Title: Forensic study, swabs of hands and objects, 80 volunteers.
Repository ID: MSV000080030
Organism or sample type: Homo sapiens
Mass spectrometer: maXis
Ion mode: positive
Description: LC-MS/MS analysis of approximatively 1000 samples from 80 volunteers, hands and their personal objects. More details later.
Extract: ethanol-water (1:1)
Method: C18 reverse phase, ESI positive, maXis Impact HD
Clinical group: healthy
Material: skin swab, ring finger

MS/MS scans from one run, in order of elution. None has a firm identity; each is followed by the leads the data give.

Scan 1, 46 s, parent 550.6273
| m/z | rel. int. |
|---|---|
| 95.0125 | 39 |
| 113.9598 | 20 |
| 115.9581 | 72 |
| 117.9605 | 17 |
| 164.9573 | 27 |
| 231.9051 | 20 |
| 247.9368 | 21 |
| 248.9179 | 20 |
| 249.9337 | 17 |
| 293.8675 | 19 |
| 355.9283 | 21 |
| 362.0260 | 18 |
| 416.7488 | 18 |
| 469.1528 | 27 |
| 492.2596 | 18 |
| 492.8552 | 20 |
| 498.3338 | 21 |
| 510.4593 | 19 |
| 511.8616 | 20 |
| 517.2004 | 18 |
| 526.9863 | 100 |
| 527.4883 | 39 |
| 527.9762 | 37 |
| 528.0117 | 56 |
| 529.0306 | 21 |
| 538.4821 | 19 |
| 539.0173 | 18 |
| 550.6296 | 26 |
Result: Best ion formula, uncertain: C38H80N+. Some main peaks are unassigned, so the spectrum may be mixed.

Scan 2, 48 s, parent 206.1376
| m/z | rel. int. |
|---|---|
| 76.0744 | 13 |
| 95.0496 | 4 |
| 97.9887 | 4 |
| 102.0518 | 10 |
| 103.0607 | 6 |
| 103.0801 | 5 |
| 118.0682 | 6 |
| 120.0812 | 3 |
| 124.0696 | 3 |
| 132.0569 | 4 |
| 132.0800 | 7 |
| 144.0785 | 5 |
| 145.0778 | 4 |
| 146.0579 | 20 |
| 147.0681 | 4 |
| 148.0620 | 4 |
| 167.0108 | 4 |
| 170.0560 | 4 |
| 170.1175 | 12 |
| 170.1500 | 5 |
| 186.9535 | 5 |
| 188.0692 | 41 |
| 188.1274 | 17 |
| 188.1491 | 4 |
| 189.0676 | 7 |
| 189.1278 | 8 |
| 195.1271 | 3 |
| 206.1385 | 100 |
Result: Ion formula C9H20NO4+; adduct and structure open.

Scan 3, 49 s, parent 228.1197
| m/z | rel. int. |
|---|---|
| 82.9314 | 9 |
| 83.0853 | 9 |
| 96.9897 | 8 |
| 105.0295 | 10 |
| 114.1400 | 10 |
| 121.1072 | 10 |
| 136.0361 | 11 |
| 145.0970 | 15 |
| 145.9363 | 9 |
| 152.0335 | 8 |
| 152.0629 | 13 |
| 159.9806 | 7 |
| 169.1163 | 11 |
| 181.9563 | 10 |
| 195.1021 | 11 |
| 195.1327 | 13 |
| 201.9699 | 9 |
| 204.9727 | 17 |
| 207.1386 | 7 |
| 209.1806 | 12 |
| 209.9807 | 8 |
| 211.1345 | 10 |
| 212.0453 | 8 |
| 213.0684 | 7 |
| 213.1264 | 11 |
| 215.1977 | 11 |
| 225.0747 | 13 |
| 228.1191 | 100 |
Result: Ion formula C9H19NNaO4+; adduct and structure open. Another ion of the same compound would help confirm this. Some main peaks are unassigned, so the spectrum may be mixed.

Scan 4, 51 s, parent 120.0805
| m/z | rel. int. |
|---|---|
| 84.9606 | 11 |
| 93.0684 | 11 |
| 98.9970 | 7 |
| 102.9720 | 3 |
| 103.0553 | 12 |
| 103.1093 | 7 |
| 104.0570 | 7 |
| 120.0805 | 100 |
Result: Ion formula C8H10N+; adduct and structure open. A better scan would help confirm this.

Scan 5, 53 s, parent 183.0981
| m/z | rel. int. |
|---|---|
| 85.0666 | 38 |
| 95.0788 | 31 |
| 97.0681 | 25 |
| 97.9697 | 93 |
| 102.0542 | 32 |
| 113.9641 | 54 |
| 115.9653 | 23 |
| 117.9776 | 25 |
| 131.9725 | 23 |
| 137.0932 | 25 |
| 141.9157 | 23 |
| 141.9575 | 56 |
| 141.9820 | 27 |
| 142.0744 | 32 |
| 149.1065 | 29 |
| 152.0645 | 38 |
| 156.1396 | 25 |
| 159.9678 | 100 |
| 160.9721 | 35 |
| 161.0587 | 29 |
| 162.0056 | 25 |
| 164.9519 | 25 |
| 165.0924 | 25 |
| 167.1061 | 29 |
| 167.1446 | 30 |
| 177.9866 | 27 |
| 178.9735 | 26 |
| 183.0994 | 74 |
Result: Neutral losses: CH2O2 to 137.0932. No confident formula. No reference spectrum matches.

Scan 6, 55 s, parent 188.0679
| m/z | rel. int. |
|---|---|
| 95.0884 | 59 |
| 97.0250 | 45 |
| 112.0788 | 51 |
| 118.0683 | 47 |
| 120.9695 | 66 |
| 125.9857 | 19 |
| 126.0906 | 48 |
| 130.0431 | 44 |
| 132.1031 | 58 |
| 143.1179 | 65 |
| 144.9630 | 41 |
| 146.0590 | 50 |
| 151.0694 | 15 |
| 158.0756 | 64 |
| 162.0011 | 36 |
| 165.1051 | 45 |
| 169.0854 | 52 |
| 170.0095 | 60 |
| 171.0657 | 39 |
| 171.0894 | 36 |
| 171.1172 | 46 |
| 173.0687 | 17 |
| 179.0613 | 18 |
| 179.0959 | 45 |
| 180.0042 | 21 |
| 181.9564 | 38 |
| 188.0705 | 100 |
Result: No confident formula. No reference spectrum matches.

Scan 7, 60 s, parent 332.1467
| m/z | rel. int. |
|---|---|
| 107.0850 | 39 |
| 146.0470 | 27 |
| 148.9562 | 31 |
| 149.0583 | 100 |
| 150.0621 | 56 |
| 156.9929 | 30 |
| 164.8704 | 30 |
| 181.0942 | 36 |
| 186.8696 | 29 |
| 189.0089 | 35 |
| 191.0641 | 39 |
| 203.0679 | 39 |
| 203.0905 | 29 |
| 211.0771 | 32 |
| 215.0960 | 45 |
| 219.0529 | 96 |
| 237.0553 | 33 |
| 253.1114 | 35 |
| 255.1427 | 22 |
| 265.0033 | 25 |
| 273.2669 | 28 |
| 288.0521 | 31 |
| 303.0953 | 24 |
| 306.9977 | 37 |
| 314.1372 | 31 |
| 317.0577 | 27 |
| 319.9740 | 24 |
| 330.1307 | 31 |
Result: Neutral losses: H2O to 314.1372. Fragments with one fitting formula: 107.0850 C8H11+. No confident formula. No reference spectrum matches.

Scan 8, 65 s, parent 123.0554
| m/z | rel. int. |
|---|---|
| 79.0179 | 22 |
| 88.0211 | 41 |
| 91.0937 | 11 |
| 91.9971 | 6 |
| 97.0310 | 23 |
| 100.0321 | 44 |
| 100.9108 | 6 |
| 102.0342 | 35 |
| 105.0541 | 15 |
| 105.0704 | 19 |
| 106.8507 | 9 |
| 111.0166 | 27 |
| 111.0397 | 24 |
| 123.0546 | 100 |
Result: Best ion formula, uncertain: C6H7N2O+.

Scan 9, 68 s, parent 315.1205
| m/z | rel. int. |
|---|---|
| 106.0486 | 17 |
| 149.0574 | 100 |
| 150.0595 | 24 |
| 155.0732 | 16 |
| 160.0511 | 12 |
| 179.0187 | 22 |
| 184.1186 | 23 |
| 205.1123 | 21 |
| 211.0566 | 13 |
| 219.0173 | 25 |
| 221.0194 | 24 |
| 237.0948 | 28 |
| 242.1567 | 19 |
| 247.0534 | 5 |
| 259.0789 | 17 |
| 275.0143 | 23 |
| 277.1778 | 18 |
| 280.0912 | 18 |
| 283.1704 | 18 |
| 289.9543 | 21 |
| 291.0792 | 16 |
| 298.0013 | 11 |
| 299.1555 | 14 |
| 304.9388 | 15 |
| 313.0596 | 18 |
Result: Best ion formula, uncertain: C18H19O5+. A better scan would help confirm this. Some main peaks are unassigned, so the spectrum may be mixed.

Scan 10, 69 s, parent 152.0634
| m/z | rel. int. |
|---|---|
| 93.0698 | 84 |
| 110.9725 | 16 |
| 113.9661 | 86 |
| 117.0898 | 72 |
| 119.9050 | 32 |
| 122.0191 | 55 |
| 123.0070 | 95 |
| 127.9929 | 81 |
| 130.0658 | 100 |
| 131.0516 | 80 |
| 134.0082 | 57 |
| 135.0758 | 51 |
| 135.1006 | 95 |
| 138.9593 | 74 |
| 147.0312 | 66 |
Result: Fragments with one fitting formula: 93.0698 C7H9+. No confident formula. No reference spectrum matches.

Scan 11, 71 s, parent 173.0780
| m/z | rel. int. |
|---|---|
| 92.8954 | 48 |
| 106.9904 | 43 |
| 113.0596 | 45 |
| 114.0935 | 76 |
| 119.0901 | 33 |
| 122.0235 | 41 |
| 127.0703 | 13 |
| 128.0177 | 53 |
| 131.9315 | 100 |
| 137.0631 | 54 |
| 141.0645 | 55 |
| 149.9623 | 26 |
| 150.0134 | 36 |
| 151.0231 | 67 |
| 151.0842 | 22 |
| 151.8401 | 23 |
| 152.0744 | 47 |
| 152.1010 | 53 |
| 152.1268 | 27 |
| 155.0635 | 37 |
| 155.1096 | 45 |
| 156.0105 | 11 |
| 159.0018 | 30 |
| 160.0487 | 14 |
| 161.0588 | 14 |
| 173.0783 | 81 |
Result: Best ion formula, uncertain: C6H14NaO4+. This spectrum alone may not be enough to confirm it. Some main peaks are unassigned, so the spectrum may be mixed.

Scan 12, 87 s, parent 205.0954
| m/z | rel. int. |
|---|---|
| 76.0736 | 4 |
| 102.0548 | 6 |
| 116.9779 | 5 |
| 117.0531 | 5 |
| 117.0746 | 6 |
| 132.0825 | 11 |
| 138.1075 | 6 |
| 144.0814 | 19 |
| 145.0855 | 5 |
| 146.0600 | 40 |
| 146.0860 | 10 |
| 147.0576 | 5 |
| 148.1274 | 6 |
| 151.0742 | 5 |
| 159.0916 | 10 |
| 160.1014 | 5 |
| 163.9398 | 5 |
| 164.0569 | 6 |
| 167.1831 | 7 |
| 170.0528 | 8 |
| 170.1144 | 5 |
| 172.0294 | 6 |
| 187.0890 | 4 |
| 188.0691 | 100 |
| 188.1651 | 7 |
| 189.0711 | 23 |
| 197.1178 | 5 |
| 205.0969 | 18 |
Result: Likely Tryptophan, NC(Cc1c[nH]c2ccccc12)C(=O)O (C11H12N2O2, [M+H]+). Class: Indoles and derivatives.
Chance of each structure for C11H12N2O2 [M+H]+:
  Tryptophan, NC(Cc1c[nH]c2ccccc12)C(=O)O (0.70)
  other (0.30)
Assigned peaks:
  102.0548 C4H8NO2+
  144.0814 C10H10N+ (CH3NO2 lost)
  146.0600 C9H8NO+ (C2H5NO lost)
  151.0742 C9H11O2+ (C2H2N2 lost)
  159.0916 C10H11N2+ tryptophan immonium
  188.0691 C11H10NO2+ (NH3 lost)
  205.0969 precursor

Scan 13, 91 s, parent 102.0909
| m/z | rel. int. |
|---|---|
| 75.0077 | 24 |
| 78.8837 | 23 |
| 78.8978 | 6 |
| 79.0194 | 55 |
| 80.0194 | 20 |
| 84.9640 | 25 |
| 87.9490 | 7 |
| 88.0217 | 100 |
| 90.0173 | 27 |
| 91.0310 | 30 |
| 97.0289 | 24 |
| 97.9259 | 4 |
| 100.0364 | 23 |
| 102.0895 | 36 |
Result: Best ion formula, uncertain: C5H12NO+. Some main peaks are unassigned, so the spectrum may be mixed.

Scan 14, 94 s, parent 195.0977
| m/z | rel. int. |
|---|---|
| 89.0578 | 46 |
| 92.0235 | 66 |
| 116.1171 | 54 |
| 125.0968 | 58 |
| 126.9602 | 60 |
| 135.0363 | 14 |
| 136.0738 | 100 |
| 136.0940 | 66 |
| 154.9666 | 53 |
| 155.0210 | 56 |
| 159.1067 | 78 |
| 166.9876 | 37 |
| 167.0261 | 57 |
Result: Fragments with one fitting formula: 116.1171 C5H14N3+, 92.0235 C4H2N3+. No confident formula. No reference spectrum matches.

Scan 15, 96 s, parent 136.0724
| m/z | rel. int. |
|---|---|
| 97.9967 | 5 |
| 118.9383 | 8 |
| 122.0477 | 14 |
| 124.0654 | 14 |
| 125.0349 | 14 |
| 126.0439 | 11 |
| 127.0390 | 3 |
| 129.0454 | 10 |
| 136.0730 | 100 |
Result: Best ion formula, uncertain: C6H11NNaO+. A better scan would help confirm this.

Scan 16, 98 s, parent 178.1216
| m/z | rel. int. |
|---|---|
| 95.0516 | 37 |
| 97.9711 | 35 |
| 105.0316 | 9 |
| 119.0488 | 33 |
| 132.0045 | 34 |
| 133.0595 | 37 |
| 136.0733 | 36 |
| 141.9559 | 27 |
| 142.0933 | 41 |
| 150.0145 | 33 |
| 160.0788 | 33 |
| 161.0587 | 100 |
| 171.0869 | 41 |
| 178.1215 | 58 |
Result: Best ion formula, uncertain: C11H16NO+. A better scan would help confirm this. Some main peaks are unassigned, so the spectrum may be mixed.

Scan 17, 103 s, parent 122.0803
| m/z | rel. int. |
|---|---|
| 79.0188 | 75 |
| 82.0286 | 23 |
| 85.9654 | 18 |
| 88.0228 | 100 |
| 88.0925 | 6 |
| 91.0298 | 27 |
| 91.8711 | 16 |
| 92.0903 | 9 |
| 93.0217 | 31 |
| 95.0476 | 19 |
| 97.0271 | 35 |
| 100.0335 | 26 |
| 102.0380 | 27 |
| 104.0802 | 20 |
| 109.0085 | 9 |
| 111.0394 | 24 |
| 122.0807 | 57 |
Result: Best ion formula, uncertain: C4H12NO3+. A better scan would help confirm this. Some main peaks are unassigned, so the spectrum may be mixed.

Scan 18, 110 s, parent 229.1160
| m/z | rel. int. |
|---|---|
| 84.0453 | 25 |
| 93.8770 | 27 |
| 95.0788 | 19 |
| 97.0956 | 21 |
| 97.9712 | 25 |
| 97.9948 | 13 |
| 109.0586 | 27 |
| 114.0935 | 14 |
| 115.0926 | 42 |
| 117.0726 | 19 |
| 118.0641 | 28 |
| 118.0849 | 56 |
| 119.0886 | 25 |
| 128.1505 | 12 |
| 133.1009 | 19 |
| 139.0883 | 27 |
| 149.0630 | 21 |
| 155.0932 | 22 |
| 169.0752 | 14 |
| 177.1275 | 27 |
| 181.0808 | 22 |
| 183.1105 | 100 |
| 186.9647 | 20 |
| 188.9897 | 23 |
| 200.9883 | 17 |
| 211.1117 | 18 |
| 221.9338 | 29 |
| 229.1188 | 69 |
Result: Ion formula C10H17N2O4+; adduct and structure open. A better scan would help confirm this.

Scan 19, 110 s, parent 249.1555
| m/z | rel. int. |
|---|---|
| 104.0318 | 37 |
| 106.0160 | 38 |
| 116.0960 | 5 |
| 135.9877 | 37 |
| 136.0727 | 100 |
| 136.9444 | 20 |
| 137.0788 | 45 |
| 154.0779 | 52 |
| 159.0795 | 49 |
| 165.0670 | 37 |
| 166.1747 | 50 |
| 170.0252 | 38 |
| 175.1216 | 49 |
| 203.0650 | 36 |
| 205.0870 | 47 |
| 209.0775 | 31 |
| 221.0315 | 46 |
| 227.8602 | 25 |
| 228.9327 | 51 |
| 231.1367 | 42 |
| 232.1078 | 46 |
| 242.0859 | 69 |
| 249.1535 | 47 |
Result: Best ion formula, uncertain: C12H22N2NaO2+. Another ion of the same compound would help confirm this. Some main peaks are unassigned, so the spectrum may be mixed.
